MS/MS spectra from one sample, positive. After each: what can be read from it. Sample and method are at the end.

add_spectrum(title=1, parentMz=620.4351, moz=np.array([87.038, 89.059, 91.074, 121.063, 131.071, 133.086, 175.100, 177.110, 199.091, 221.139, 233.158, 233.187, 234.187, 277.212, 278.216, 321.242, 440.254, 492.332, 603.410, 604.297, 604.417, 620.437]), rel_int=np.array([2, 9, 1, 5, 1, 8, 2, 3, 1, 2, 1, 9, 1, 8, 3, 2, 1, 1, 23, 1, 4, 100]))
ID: Tentatively Igepal CA, CC(C)(C)CC(C)(C)c1ccc(OCCOCCOCCOCCOCCOCCOCCOCCOCCO)cc1 (C32H58O10, [M+NH4]+). Class: Benzene and substituted derivatives. Elutes at 531 s.
Chance of each structure for C32H58O10 [M+NH4]+: Igepal CA, CC(C)(C)CC(C)(C)c1ccc(OCCOCCOCCOCCOCCOCCOCCOCCOCCO)cc1 0.57; CCCCCCCCc1ccc(OCCOCCOCCOCCOCCOCCOCCOCCOCCO)cc1 0.13; not listed 0.30
Peak assignments: 89.059 = C4H9O2+; 91.074 = C4H11O2+; 121.063 = C8H9O+; 131.071 = C6H11O3+; 133.086 = C6H13O3+; 177.110 = C8H17O4+; 221.139 = C10H21O5+; 234.187 = C15H24NO+; 321.242 = C20H33O3+; 603.410 = C32H59O10+ loss of NH3; 620.437 = C32H62NO10+ (precursor)

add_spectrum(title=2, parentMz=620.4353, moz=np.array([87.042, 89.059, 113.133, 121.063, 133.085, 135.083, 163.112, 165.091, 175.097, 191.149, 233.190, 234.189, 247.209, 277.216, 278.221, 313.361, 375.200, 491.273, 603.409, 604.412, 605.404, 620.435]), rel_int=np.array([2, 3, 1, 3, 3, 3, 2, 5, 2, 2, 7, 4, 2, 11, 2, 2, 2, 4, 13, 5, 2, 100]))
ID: Tentatively Igepal CA, CC(C)(C)CC(C)(C)c1ccc(OCCOCCOCCOCCOCCOCCOCCOCCOCCO)cc1 (C32H58O10, [M+NH4]+). Class: Benzene and substituted derivatives. A better scan would help confirm this. Elutes at 527 s.
Chance of each structure for C32H58O10 [M+NH4]+: Igepal CA, CC(C)(C)CC(C)(C)c1ccc(OCCOCCOCCOCCOCCOCCOCCOCCOCCO)cc1 0.54; CCCCCCCCc1ccc(OCCOCCOCCOCCOCCOCCOCCOCCOCCO)cc1 0.12; not listed 0.34
Peak assignments: 89.059 = C4H9O2+; 113.133 = C8H17+; 133.085 = C6H13O3+; 163.112 = C11H15O+; 165.091 = C10H13O2+; 175.097 = C8H15O4+; 277.216 = C18H29O2+; 375.200 = C18H31O8+; 603.409 = C32H59O10+ loss of NH3; 620.435 = C32H62NO10+ (precursor)

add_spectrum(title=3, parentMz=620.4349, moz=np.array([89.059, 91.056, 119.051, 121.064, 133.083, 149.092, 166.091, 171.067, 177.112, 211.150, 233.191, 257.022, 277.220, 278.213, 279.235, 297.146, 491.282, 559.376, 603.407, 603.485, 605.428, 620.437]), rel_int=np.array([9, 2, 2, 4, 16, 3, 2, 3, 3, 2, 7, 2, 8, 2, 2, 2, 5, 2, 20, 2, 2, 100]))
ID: C32H62NO10+; most likely C32H58O10 as [M+NH4]+. No structure assigned. Elutes at 532 s.

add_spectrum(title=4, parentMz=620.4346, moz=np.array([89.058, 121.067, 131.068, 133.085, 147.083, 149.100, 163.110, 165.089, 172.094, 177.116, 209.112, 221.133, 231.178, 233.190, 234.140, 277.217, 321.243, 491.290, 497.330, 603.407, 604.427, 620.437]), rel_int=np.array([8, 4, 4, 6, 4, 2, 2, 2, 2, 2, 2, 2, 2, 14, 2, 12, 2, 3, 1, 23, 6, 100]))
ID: C32H62NO10+; most likely C32H58O10 as [M+NH4]+. No structure assigned. Class: Phenol ethers. Elutes at 529 s.
Chance of each structure for C32H58O10 [M+NH4]+: CCCCCCCCc1ccc(OCCOCCOCCOCCOCCOCCOCCOCCOCCO)cc1 0.44; CC(C)CCCCCc1ccc(OCCOCCOCCOCCOCCOCCOCCOCCOCCO)cc1 0.11; CCCCCCCCc1ccccc1OCCOCCOCCOCCOCCOCCOCCOCCOCCO 0.04; not listed 0.41
Peak assignments: 89.058 = C4H9O2+; 133.085 = C6H13O3+; 163.110 = C11H15O+; 165.089 = C10H13O2+; 221.133 = C17H17+; 277.217 = C18H29O2+; 321.243 = C20H33O3+; 497.330 = C24H49O10+; 603.407 = C32H59O10+ loss of NH3; 620.437 = C32H62NO10+ (precursor)

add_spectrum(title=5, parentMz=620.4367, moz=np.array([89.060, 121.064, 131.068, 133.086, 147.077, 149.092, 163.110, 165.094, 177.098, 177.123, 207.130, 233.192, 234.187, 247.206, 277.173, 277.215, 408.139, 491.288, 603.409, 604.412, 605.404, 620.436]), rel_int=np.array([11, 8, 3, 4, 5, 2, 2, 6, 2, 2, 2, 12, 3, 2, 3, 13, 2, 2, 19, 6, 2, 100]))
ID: Tentatively CCCCCCCCc1ccc(OCCOCCOCCOCCOCCOCCOCCOCCOCCO)cc1 or a related isomer (C32H58O10, [M+NH4]+). A better scan would help confirm this. Elutes at 534 s.
Chance of each structure for C32H58O10 [M+NH4]+: Igepal CA, CC(C)(C)CC(C)(C)c1ccc(OCCOCCOCCOCCOCCOCCOCCOCCOCCO)cc1 0.30; CCCCCCCCc1ccc(OCCOCCOCCOCCOCCOCCOCCOCCOCCO)cc1 0.14; CC(C)CCCCCc1ccc(OCCOCCOCCOCCOCCOCCOCCOCCOCCO)cc1 0.05; CCCCCCCCc1ccccc1OCCOCCOCCOCCOCCOCCOCCOCCOCCO 0.03; not listed 0.48
Peak assignments: 89.060 = C4H9O2+; 121.064 = C8H9O+; 133.086 = C6H13O3+; 163.110 = C11H15O+; 247.206 = C17H27O+; 277.215 = C18H29O2+; 603.409 = C32H59O10+ loss of NH3; 620.436 = C32H62NO10+ (precursor)

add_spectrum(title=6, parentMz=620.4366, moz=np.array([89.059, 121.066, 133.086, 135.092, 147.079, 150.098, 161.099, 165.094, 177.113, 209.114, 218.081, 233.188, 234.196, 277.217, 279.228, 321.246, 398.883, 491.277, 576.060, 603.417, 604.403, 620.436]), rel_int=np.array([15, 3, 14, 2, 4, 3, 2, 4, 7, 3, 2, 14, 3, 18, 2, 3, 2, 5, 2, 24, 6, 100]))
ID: Composition C32H62NO10+; not identified further. Class: Benzene and substituted derivatives. Elutes at 528 s.
Peak assignments: 89.059 = C4H9O2+; 121.066 = C8H9O+; 133.086 = C6H13O3+; 147.079 = C10H11O+; 177.113 = C8H17O4+; 218.081 = C12H12NO3+; 277.217 = C18H29O2+; 604.403 = C31H58NO10+ loss of CH4; 620.436 = C32H62NO10+ (precursor)

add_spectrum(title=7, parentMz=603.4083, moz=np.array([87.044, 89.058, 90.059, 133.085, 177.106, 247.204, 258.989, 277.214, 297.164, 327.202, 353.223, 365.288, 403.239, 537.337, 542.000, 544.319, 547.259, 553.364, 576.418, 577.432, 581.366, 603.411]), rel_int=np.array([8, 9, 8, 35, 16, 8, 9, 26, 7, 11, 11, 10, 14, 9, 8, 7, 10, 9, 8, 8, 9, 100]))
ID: Ion formula probably C32H59O10+. A better scan would help confirm this. Elutes at 535 s.

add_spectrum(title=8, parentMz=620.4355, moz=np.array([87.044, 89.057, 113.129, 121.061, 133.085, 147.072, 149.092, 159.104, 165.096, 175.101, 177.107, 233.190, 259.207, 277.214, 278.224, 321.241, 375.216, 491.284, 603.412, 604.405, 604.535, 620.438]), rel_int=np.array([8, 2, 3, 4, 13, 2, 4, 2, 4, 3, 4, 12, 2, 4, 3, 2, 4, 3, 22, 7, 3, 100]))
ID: Ion formula probably C32H62NO10+. Elutes at 529 s.
Peak assignments: 87.044 = C4H7O2+; 133.085 = C6H13O3+; 259.207 = C18H27O+; 277.214 = C18H29O2+; 321.241 = C20H33O3+; 491.284 = C24H43O10+; 603.412 = C32H59O10+ loss of NH3; 604.405 = C31H58NO10+ loss of CH4; 620.438 = C32H62NO10+ (precursor)

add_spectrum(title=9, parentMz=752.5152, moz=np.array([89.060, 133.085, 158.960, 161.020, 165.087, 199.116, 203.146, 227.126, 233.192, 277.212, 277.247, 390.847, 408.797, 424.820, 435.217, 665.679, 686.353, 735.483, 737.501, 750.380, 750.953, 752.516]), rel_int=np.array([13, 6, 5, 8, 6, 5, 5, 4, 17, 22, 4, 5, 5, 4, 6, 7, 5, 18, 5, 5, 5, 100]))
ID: Ion formula probably C38H74NO13+. A better scan would help confirm this. Elutes at 525 s.

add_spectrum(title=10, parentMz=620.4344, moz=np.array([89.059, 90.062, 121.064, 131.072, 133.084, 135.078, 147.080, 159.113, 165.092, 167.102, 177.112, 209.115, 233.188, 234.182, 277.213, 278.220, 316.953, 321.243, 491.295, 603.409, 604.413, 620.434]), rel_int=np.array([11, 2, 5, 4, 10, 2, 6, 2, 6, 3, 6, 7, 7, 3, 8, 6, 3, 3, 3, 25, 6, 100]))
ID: Tentatively Igepal CA, CC(C)(C)CC(C)(C)c1ccc(OCCOCCOCCOCCOCCOCCOCCOCCOCCO)cc1 (C32H58O10, [M+NH4]+). Class: Benzene and substituted derivatives. Elutes at 540 s.
Chance of each structure for C32H58O10 [M+NH4]+: Igepal CA, CC(C)(C)CC(C)(C)c1ccc(OCCOCCOCCOCCOCCOCCOCCOCCOCCO)cc1 0.55; CCCCCCCCc1ccc(OCCOCCOCCOCCOCCOCCOCCOCCOCCO)cc1 0.13; not listed 0.32
Peak assignments: 89.059 = C4H9O2+; 121.064 = C8H9O+; 133.084 = C6H13O3+; 147.080 = C10H11O+; 165.092 = C10H13O2+; 177.112 = C8H17O4+; 209.115 = C12H17O3+; 277.213 = C18H29O2+; 321.243 = C20H33O3+; 603.409 = C32H59O10+ loss of NH3; 620.434 = C32H62NO10+ (precursor)

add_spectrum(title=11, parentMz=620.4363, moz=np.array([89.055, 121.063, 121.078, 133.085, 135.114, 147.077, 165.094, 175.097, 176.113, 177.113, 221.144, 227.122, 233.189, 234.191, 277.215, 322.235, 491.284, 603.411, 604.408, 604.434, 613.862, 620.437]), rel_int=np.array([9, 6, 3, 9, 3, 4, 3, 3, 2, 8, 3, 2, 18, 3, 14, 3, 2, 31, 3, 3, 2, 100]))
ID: Tentatively Igepal CA, CC(C)(C)CC(C)(C)c1ccc(OCCOCCOCCOCCOCCOCCOCCOCCOCCO)cc1 (C32H58O10, [M+NH4]+). Class: Benzene and substituted derivatives. Elutes at 539 s.
Chance of each structure for C32H58O10 [M+NH4]+: Igepal CA, CC(C)(C)CC(C)(C)c1ccc(OCCOCCOCCOCCOCCOCCOCCOCCOCCO)cc1 0.55; CCCCCCCCc1ccc(OCCOCCOCCOCCOCCOCCOCCOCCOCCO)cc1 0.13; not listed 0.32
Peak assignments: 133.085 = C6H13O3+; 175.097 = C8H15O4+; 177.113 = C8H17O4+; 277.215 = C18H29O2+; 322.235 = C19H32NO3+; 491.284 = C24H43O10+; 603.411 = C32H59O10+ loss of NH3; 604.408 = C31H58NO10+ loss of CH4; 620.437 = C32H62NO10+ (precursor)

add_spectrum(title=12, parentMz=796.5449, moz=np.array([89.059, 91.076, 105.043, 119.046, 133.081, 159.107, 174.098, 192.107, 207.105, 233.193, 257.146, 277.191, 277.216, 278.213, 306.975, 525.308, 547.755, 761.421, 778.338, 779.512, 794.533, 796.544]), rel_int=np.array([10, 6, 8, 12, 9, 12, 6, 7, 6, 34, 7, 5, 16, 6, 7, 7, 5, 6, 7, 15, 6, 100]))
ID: Ion formula probably C40H78NO14+. A better scan would help confirm this. Elutes at 525 s.

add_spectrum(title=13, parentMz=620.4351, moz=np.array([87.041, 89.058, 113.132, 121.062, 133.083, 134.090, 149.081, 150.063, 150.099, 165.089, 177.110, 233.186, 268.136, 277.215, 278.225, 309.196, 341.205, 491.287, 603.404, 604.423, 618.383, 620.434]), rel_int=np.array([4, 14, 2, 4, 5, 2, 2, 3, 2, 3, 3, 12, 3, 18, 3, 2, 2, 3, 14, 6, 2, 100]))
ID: C32H62NO10+; most likely C32H58O10 as [M+NH4]+. No structure assigned. Elutes at 538 s.

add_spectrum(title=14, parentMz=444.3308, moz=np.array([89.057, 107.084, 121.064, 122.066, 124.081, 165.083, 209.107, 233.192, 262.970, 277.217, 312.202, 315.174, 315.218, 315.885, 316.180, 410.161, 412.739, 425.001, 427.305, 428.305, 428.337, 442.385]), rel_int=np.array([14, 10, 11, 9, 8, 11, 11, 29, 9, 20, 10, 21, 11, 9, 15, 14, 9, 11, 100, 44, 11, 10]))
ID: Composition C24H46NO6+; not identified further. A better scan would help confirm this. Elutes at 524 s.

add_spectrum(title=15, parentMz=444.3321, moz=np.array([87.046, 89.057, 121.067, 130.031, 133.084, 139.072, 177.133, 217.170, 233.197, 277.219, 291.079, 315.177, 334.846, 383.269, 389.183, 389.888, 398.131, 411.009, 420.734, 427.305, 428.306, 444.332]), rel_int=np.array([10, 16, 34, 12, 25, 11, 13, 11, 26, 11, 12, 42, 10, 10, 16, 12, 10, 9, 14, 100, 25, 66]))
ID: Composition C24H46NO6+; not identified further. A better scan would help confirm this. Elutes at 526 s.

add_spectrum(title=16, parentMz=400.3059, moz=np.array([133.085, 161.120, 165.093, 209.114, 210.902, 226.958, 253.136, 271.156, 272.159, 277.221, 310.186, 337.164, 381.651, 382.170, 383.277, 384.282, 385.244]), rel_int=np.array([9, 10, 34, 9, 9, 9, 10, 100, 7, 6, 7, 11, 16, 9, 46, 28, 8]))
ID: Ion formula probably C22H42NO5+. Elutes at 541 s.

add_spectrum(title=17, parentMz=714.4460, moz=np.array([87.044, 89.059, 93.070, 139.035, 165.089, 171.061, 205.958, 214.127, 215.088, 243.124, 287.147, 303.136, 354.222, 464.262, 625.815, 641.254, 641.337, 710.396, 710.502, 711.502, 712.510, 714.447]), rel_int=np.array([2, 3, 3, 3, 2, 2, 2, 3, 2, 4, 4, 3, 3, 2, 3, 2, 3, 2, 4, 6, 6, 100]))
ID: By mass alone: 93.070 C7H9+, 89.059 C4H9O2+, 87.044 C4H7O2+. Often a marker: 89.059 (polyethylene glycol unit); isomers are possible. Elutes at 529 s.

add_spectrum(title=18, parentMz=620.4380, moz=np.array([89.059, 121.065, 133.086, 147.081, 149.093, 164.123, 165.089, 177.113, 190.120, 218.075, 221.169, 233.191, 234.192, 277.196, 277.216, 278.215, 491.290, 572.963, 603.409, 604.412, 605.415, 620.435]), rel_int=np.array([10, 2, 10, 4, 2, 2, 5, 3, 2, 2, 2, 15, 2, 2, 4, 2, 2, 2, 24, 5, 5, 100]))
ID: Tentatively Igepal CA, CC(C)(C)CC(C)(C)c1ccc(OCCOCCOCCOCCOCCOCCOCCOCCOCCO)cc1 (C32H58O10, [M+NH4]+). Class: Benzene and substituted derivatives. Elutes at 533 s.
Chance of each structure for C32H58O10 [M+NH4]+: Igepal CA, CC(C)(C)CC(C)(C)c1ccc(OCCOCCOCCOCCOCCOCCOCCOCCOCCO)cc1 0.56; CCCCCCCCc1ccc(OCCOCCOCCOCCOCCOCCOCCOCCOCCO)cc1 0.13; not listed 0.31
Peak assignments: 89.059 = C4H9O2+; 121.065 = C8H9O+; 133.086 = C6H13O3+; 147.081 = C10H11O+; 165.089 = C10H13O2+; 177.113 = C8H17O4+; 277.196 = C21H25+; 277.216 = C18H29O2+; 603.409 = C32H59O10+ loss of NH3; 620.435 = C32H62NO10+ (precursor)

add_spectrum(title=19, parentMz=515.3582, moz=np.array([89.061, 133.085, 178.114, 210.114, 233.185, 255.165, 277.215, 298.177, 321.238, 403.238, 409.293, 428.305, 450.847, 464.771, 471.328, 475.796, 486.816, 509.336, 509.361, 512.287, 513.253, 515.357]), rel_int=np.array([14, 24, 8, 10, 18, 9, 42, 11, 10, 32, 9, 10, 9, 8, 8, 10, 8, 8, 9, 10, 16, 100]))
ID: Ion formula probably C28H51O8+. Elutes at 541 s.

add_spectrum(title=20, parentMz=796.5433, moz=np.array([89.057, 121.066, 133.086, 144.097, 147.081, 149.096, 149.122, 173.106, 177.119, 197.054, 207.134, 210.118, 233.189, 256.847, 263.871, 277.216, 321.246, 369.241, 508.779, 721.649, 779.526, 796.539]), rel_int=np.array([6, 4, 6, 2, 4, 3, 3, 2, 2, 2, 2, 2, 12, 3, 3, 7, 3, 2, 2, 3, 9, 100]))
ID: Ion formula probably C40H78NO14+. A better scan would help confirm this. Elutes at 527 s.

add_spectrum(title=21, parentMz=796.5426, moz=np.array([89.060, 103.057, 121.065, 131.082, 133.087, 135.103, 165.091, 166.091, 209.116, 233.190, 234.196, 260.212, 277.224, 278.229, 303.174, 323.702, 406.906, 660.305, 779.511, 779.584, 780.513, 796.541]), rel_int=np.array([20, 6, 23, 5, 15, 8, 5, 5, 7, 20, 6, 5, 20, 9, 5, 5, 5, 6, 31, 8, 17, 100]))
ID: Ion formula probably C40H78NO14+. A better scan would help confirm this. Elutes at 526 s.
Chance of each structure for C40H74O14 [M+NH4]+: CCCCCCCCc1ccc(OCCOCCOCCOCCOCCOCCOCCOCCOCCOCCOCCOCCOCCO)cc1 0.10; Triton X-100.13, CC(C)(C)CC(C)(C)c1ccc(OCCOCCOCCOCCOCCOCCOCCOCCOCCOCCOCCOCCOCCO)cc1 0.09; not listed 0.81
Peak assignments: 89.060 = C4H9O2+; 121.065 = C8H9O+; 133.087 = C6H13O3+; 165.091 = C10H13O2+; 209.116 = C12H17O3+; 303.174 = C22H23O+; 779.511 = C40H75O14+ loss of NH3; 780.513 = C39H74NO14+ loss of CH4; 796.541 = C40H78NO14+ (precursor)

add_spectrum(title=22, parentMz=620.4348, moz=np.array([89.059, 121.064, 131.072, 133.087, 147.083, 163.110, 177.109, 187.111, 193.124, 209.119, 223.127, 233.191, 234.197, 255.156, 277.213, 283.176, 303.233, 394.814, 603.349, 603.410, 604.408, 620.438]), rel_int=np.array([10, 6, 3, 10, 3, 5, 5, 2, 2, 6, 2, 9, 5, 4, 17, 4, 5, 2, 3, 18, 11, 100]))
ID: Ion formula probably C32H62NO10+. Class: Phenol ethers. Elutes at 530 s.
Peak assignments: 89.059 = C4H9O2+; 121.064 = C8H9O+; 133.087 = C6H13O3+; 163.110 = C11H15O+; 187.111 = C13H15O+; 255.156 = C14H23O4+; 277.213 = C18H29O2+; 283.176 = C12H27O7+; 303.233 = C20H31O2+; 603.410 = C32H59O10+ loss of NH3; 604.408 = C31H58NO10+ loss of CH4; 620.438 = C32H62NO10+ (precursor)

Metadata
Sample origin: Citrus sinensis
Instrument: maXis 4G
Study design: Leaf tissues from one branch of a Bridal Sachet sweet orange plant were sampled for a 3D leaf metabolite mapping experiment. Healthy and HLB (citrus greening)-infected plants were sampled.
Material: leaf
Extract: ethanol (100%)
Dataset: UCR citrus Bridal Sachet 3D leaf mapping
